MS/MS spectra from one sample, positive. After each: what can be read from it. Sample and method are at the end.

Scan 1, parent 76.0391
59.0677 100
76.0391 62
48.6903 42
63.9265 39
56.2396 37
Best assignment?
Ion formula probably C2H6NO2+. This scan alone may not settle the call. Much of the strong signal is not assigned to this ion. RT = 17.7 min CE 50.

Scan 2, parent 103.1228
86.0962 100 C5H12N+
56.0494 38 C3H6N+
58.9584 24
42.0641 21
What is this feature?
Likely formula C5H14N2 ([M+H]+, ion C5H15N2+). Class: Organonitrogen compounds. Estimated probability 0.87. RT = 17.7 min CE 50.
Candidates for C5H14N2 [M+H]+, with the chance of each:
- Dimethylaminopropylamine, CN(C)CCCN: 0.08
- Cadaverine, NCCCCCN: 0.05
- none of these: 0.87

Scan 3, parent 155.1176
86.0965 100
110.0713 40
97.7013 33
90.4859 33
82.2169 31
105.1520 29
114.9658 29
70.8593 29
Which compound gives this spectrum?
Likely formula C8H14N2O ([M+H]+, ion C8H15N2O+). Much of the strong signal is not assigned to this ion. RT = 17.7 min CE 50.

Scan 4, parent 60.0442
60.0443 100 precursor
43.0178 42 C2H3O+
42.0338 16 C2H4N+
52.6282 3
40.8553 3
What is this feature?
Likely Acetamide, CC(N)=O (C2H5NO, [M+H]+). Class: Carboximidic acids and derivatives. Estimated probability 0.81. RT = 17.7 min CE 50.
Candidates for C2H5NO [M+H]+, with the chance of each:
- Acetamide, CC(N)=O: 0.81
- none of these: 0.19

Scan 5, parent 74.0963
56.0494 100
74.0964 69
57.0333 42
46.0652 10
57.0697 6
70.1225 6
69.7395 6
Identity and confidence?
Likely formula C4H11N ([M+H]+, ion C4H12N+). The spectrum may be mixed. RT = 17.7 min CE 50.

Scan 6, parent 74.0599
74.0599 100 precursor
56.0494 99 C3H6N+
57.0333 48 C3H5O+
46.0652 16 C2H8N+
67.3451 6
Which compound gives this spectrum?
Likely formula C3H7NO ([M+H]+, ion C3H8NO+). Estimated probability 0.89. RT = 17.7 min CE 50.
Candidates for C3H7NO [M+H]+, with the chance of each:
- Aminoacetone, CC(=O)CN: 0.39
- Propanamide, CCC(N)=O: 0.09
- 2-aminoprop-2-en-1-ol, C=C(N)CO: 0.03
- none of these: 0.49

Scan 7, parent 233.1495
74.0599 100 C3H8NO+
228.4218 63
86.0971 54 C5H12N+
205.0953 29
What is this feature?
The ion is C10H21N2O4+. Class: Carboxylic acids and derivatives. Estimated probability 0.99. RT = 17.7 min CE 50.

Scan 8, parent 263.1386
70.0650 100 C4H8N+
228.4044 21
228.4353 12
147.7066 7
77.2019 5
226.0630 5
51.2616 5
119.4059 5
Which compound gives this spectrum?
Likely formula C14H18N2O3 ([M+H]+, ion C14H19N2O3+). This scan alone may not settle the call. Estimated probability 0.80. RT = 17.7 min CE 50.

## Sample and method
Sample origin: Escherichia coli
MS platform: Thermo Orbitrap Exploris 240
Strain: clinical isolate
Time: 2 h
Treatment: untreated growth control
Material: culture supernatant
Sample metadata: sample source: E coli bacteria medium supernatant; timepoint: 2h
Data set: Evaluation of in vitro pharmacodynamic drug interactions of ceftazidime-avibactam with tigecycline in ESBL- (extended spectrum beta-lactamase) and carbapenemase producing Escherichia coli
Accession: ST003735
